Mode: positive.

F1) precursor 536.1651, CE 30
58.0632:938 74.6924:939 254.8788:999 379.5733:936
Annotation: Likely siloxane background ion. A better scan would help confirm this. Elutes at 11.2 min.

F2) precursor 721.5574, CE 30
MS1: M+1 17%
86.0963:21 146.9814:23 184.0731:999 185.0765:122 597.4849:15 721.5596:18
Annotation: Likely the lipid PC 31:0 (C39H78NO8P, [M+H]+). The selected precursor is its M+1 isotope peak. Elutes at 11.2 min.

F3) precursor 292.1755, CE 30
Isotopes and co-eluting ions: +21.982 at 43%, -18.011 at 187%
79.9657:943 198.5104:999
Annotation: Ion formula probably C13H26NO6+. Another ion of the same compound would help confirm this. Much of the strong signal is not assigned to this ion. Elutes at 11.3 min.

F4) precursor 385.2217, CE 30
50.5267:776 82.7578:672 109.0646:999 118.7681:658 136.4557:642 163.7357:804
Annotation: Ion formula probably C20H33O7+. A better scan would help confirm this. Much of the strong signal is not assigned to this ion. Elutes at 11.3 min.

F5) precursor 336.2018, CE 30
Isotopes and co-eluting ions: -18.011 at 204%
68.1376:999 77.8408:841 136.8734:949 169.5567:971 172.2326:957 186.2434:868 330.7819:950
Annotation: Ion formula probably C15H30NO7+. Another ion of the same compound would help confirm this. Much of the strong signal is not assigned to this ion. Elutes at 11.4 min.

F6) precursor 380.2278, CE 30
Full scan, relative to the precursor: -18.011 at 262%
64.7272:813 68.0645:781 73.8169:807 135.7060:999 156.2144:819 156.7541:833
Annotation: Ion formula probably C17H34NO8+. Another ion of the same compound would help confirm this. Much of the strong signal is not assigned to this ion. Elutes at 11.4 min.

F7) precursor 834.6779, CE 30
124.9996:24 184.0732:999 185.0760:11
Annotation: A weak lead: PC 38:1, C46H90NO8P, [M+NH4]+. The selected precursor is its M+1 isotope peak. Elutes at 11.5 min.

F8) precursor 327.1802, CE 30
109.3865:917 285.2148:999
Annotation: Ion formula probably C17H27O6+. Another ion of the same compound would help confirm this. Much of the strong signal is not assigned to this ion. The spectrum may be mixed. Elutes at 11.5 min.

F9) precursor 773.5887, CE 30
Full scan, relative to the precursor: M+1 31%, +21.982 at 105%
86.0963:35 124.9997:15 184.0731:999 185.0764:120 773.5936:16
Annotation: Ion formula probably C43H83NO8P+. Elutes at 11.5 min.

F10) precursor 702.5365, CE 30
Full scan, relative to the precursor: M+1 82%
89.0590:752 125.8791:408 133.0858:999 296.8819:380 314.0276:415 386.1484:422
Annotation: Ion formula probably C35H76NO12+. A better scan would help confirm this. Elutes at 11.6 min.

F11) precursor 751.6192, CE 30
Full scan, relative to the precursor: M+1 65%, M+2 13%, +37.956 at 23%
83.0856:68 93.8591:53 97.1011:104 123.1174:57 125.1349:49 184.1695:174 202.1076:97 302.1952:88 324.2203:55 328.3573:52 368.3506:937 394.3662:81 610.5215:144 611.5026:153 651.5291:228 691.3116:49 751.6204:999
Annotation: Small ions: 97.1011 C7H13+, 83.0856 C6H11+. No formula scored well. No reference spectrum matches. Elutes at 11.7 min.

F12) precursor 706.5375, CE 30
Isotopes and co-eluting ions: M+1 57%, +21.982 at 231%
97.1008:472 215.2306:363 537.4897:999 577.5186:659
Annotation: Peaks explained: 577.5186 C37H69O4+, 97.1008 C7H13+. Ion formula probably C38H77NO8P+. Class: Glycerophospholipids. Elutes at 11.8 min.

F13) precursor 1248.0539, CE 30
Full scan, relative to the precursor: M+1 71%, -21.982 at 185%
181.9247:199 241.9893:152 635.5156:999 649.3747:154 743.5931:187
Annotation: Ion formula probably C74H144NaO12+. Another ion of the same compound would help confirm this. Much of the strong signal is not assigned to this ion. Elutes at 11.8 min.

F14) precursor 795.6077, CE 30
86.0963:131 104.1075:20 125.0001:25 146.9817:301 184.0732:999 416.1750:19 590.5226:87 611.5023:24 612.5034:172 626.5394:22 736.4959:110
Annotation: Likely the lipid PC O-38:5 (C46H84NO7P, [M+H]+). The selected precursor is its M+1 isotope peak. The spectrum may be mixed. Elutes at 12.0 min.

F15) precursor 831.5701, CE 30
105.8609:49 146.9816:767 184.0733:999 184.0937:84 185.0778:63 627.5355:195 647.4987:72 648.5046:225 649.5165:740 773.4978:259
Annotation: Ion formula C46H82NNaO8P+; adduct and structure open. Class: Glycerophospholipids. The selected precursor is its M+1 isotope peak. The spectrum may be mixed. Elutes at 12.0 min.

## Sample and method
Sample origin: Caenorhabditis elegans
Acquired on: Thermo Orbitrap ID-X Tribrid
Study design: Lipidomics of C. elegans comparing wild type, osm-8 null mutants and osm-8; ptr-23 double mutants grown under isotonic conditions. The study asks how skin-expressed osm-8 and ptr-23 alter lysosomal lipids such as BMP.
Method: positive mode lipidomics, C18
Medium: NGM plates with OP50, 51 mM NaCl
Genotype: wild type
Time: day 1 adult
Material: whole worms (day 1 adults)
Project: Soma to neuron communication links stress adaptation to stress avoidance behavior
